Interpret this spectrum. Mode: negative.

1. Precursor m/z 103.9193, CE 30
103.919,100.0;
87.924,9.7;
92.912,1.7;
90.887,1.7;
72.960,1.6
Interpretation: Likely inorganic or metal-containing ion. tR 1028 s.

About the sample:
Species: Homo sapiens
Mass spectrometer: Thermo Q Exactive Orbitrap
Treatment: normoxia (control)
Time: 24 h
Material: cultured cells
Strain: T24 bladder cancer cell line
Method: negative mode, reversed phase
Sample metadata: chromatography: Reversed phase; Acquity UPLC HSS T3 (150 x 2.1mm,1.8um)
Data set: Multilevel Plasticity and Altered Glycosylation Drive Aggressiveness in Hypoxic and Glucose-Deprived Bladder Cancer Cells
